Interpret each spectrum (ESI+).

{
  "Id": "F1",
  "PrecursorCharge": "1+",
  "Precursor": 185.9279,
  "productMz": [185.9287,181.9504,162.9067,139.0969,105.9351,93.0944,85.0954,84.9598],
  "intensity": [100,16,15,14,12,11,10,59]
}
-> Reads as inorganic or metal-containing ion. Elutes at 15.9 min.

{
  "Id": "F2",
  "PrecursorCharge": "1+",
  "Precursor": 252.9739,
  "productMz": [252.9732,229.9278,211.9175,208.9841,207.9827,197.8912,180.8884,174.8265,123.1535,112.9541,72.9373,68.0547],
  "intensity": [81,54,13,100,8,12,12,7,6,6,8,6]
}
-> Reads as inorganic or metal-containing ion. Elutes at 15.5 min.

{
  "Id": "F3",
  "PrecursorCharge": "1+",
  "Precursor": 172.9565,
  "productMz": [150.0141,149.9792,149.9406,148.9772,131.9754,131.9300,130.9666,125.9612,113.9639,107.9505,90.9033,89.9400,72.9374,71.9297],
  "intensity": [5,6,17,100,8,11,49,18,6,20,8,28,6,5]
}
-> Reads as inorganic or metal-containing ion. Elutes at 14.4 min.

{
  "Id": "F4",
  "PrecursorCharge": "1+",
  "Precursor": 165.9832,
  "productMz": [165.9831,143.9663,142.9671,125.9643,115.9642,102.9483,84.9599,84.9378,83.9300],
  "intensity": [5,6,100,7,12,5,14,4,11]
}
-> Reads as inorganic or metal-containing ion. Elutes at 14.4 min.

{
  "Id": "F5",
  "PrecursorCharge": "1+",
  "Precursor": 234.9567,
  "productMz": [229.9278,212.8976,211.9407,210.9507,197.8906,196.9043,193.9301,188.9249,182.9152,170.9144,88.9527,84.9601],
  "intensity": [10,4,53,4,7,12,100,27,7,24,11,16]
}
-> Reads as inorganic or metal-containing ion. Elutes at 14.2 min.

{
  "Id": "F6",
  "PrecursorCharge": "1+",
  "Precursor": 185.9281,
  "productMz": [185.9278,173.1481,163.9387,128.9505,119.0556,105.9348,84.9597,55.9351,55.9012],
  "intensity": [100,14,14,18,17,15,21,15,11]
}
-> Reads as inorganic or metal-containing ion. Elutes at 15.4 min.

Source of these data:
MS platform: Q Exactive
Sample metadata: run type: blank
Dataset: ABX 3D Mouse Plates 22-28
